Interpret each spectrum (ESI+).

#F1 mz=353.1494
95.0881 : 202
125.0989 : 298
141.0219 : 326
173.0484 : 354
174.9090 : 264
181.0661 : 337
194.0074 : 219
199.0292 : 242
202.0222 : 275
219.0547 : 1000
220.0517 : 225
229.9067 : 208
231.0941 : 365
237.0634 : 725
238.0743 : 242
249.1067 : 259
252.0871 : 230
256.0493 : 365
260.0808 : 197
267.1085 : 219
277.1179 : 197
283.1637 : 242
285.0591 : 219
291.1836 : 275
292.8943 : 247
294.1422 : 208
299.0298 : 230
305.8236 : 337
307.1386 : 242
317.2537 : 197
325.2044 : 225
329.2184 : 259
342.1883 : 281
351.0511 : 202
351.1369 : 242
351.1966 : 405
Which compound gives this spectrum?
Tentative composition C20H21N2O4+. This scan alone may not settle the call. Some main peaks are unassigned, so the spectrum may be mixed. RT = 0.9 min

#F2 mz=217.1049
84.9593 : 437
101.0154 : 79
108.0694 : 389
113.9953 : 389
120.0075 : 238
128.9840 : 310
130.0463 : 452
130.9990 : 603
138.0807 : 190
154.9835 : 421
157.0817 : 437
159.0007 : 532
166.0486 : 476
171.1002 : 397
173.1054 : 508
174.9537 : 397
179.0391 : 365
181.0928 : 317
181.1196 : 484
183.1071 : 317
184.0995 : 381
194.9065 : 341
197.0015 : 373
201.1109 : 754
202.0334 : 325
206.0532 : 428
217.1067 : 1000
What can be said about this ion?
Tentative composition C10H17O5+. Another ion of the same compound would help confirm this. Some main peaks are unassigned, so the spectrum may be mixed. RT = 2.1 min

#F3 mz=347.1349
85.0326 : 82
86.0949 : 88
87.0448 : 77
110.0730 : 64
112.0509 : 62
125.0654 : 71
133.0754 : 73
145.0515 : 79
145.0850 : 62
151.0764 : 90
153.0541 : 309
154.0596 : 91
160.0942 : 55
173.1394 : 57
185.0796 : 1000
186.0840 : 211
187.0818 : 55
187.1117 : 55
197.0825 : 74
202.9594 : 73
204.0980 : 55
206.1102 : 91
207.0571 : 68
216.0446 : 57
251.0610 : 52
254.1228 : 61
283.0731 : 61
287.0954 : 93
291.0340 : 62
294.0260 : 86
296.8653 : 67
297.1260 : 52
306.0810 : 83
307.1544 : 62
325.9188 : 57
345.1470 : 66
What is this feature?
Ion C15H23O9+, likely [M+H]+ of C15H22O9; structure open. Estimated probability 0.81. RT = 2.3 min.
Fragment ions: 197.0825: C10H13O4+ loss of C5H10O5 | 187.1117: C13H15O+ loss of C2H8O8 | 185.0796: C9H13O4+ loss of C6H10O5 | 153.0541: C8H9O3+ loss of C7H14O6 | 151.0764: C9H11O2+ loss of C6H12O7 | 145.0850: C7H13O3+ | 87.0448: C4H7O2+

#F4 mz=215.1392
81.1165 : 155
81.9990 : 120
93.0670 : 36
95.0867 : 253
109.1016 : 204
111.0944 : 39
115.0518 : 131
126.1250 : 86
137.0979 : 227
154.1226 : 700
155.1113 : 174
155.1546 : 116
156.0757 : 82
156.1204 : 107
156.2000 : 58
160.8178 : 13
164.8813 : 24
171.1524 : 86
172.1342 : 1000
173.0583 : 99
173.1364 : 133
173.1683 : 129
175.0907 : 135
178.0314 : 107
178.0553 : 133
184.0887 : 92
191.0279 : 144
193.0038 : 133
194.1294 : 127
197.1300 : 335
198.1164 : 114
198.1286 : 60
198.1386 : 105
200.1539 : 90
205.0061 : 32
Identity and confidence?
Ion C10H19N2O3+, likely [M+H]+ of C10H18N2O3; structure open. Estimated probability 0.73. RT = 2.7 min.
Chance of each structure for C10H18N2O3 [M+H]+: Dethiobiotin, CC1NC(=O)NC1CCCCCC(=O)O 0.25 | something else 0.75
Fragment ions: 197.1300: C10H17N2O2+ loss of H2O | 172.1342: C9H18NO2+ loss of HNCO | 154.1226: C9H16NO+ loss of CH3NO2 | 115.0518: C4H7N2O2+ loss of C6H12O | 109.1016: C8H13+ loss of C2H6N2O3 | 95.0867: C7H11+ loss of C3H8N2O3

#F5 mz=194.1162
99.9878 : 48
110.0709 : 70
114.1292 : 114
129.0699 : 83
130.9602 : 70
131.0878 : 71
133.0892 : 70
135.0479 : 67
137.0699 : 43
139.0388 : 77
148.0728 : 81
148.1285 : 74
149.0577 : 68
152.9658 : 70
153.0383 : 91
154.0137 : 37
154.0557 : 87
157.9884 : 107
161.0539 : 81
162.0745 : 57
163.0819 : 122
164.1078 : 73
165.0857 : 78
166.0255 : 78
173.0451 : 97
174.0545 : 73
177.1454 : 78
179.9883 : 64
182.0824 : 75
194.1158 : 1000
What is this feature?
Tentative composition C9H17NNaO2+. Another ion of the same compound would help confirm this. RT = 2.7 min

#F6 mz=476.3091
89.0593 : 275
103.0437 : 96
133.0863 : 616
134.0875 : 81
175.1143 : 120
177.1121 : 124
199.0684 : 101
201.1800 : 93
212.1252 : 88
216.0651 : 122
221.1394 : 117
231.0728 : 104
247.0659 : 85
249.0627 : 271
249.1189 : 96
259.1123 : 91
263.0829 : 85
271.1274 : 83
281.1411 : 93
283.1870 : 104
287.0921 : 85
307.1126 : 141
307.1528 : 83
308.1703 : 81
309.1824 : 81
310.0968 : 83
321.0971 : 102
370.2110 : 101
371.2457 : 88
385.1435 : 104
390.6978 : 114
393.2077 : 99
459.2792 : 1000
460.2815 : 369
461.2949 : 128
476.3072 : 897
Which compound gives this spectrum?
Tentatively decaethylene glycol, OCCOCCOCCOCCOCCOCCOCCOCCOCCOCCO or a related isomer (C20H42O11, [M+NH4]+). Estimated probability 0.58. RT = 2.8 min.
Chance of each structure for C20H42O11 [M+NH4]+: decaethylene glycol, OCCOCCOCCOCCOCCOCCOCCOCCOCCOCCO 0.43 | something else 0.57
Fragment ions: 476.3072: C20H46NO11+ precursor | 459.2792: C20H43O11+ loss of NH3 | 247.0659: C6H15O10+ | 221.1394: C10H21O5+ | 177.1121: C8H17O4+ | 133.0863: C6H13O3+ | 89.0593: C4H9O2+

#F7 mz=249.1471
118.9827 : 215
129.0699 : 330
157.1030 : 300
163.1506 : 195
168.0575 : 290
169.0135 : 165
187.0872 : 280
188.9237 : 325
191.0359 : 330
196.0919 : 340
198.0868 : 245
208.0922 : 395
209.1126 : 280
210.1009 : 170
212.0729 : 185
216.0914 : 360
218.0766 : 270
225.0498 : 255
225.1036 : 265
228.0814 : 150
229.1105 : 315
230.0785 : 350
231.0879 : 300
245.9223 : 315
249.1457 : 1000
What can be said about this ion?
Tentative composition C15H21O3+. Another ion of the same compound would help confirm this. Some main peaks are unassigned, so the spectrum may be mixed. RT = 3.6 min

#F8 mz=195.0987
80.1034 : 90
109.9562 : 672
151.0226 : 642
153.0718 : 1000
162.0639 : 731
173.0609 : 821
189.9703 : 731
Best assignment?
The ion is C9H16NaO3+. Another ion of the same compound would help confirm this. RT = 3.6 min

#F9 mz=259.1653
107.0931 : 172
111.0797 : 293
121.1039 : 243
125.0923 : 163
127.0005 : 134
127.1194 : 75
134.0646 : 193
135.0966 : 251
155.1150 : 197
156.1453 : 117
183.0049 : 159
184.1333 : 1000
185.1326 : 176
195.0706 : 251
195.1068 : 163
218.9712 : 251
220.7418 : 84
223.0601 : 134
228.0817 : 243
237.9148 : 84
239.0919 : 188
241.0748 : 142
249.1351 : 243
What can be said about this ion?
The ion is C12H23N2O4+. This scan alone may not settle the call. RT = 3.7 min

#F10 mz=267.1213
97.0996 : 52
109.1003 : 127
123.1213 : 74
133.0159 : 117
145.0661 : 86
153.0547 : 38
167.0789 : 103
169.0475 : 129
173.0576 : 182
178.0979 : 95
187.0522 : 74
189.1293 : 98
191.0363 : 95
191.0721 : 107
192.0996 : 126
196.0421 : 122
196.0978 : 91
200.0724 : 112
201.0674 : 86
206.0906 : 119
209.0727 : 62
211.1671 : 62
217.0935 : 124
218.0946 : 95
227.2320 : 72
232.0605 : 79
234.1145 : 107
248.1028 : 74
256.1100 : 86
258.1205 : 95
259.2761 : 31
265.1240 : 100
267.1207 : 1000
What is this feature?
Tentative composition C12H20NaO5+. Another ion of the same compound would help confirm this. RT = 3.7 min

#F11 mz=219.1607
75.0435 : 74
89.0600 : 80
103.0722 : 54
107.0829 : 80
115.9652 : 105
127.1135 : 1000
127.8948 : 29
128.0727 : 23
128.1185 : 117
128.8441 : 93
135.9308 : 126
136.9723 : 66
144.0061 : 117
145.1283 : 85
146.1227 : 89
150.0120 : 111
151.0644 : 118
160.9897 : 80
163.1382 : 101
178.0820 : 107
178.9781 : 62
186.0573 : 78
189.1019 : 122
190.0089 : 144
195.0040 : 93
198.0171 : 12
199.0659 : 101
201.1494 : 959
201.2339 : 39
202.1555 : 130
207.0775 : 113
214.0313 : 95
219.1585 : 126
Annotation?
Tentative composition C11H23O4+. Some main peaks are unassigned, so the spectrum may be mixed. RT = 4.3 min

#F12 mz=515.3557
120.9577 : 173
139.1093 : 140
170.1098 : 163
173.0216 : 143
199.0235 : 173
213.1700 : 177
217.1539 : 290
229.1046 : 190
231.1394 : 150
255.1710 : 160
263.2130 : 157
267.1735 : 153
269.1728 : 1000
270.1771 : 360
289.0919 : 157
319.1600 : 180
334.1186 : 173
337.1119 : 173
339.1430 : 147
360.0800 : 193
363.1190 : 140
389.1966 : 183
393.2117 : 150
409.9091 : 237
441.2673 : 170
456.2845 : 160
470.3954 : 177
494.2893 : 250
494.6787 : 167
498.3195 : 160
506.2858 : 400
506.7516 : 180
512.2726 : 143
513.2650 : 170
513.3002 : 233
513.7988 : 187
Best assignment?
Tentative composition C26H52NaO8+. Another ion of the same compound would help confirm this. Some main peaks are unassigned, so the spectrum may be mixed. RT = 5.1 min

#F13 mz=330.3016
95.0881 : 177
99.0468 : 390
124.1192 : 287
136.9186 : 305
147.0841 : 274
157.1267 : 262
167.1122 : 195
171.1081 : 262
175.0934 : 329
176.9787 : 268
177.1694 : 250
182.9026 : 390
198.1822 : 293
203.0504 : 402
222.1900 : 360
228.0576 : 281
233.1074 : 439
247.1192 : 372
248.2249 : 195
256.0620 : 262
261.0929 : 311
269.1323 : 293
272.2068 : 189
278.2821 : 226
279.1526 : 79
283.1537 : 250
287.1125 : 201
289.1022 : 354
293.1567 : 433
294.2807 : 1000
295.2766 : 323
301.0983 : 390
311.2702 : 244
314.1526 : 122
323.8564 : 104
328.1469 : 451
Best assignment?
Tentative composition C19H40NO3+. This scan alone may not settle the call. Some main peaks are unassigned, so the spectrum may be mixed. RT = 5.1 min

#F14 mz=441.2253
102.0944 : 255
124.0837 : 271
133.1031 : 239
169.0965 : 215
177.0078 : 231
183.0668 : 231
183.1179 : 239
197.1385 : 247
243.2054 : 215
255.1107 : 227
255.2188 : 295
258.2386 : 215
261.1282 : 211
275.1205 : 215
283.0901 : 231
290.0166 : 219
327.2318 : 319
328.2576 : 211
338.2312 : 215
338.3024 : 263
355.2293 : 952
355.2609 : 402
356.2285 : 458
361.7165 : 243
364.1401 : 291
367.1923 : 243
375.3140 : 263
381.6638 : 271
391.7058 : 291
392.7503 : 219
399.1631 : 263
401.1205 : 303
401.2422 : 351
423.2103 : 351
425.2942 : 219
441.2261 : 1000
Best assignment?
Tentative composition C24H34NaO6+. Some main peaks are unassigned, so the spectrum may be mixed. RT = 5.1 min

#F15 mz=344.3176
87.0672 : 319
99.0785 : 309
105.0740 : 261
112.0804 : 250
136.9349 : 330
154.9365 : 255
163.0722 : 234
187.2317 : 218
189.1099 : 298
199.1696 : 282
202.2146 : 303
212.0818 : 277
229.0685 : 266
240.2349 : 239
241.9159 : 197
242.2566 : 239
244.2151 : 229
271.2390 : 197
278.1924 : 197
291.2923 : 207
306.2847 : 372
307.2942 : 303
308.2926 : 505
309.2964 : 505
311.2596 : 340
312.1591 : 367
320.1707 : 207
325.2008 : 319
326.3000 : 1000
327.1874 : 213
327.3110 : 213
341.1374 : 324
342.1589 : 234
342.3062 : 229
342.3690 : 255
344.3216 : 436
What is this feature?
Tentative composition C20H42NO3+. Some main peaks are unassigned, so the spectrum may be mixed. RT = 5.4 min

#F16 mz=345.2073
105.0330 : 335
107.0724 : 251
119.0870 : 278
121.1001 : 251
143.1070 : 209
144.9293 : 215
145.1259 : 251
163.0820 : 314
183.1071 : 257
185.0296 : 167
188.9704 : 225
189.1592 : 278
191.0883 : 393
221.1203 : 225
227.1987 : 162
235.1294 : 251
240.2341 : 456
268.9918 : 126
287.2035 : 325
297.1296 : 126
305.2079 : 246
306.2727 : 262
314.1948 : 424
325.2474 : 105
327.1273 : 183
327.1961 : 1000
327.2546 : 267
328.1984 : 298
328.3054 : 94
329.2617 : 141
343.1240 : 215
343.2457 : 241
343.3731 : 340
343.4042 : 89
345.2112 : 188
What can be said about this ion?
Tentative composition C21H29O4+. Some main peaks are unassigned, so the spectrum may be mixed. RT = 5.5 min

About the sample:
Sample origin: Homo sapiens
Instrument: maXis
Study design: Molecular traces left on hands and phones were sampled from volunteers, repeated 4 months after a first collection. The study asks how stable personal skin and lifestyle chemistry is on hands and phones over time.
Time: 4 months after first collection (Time2)
Extract: ethanol-water (1:1)
Method: maXis Impact, ESI positive
Material: hand skin swab
Data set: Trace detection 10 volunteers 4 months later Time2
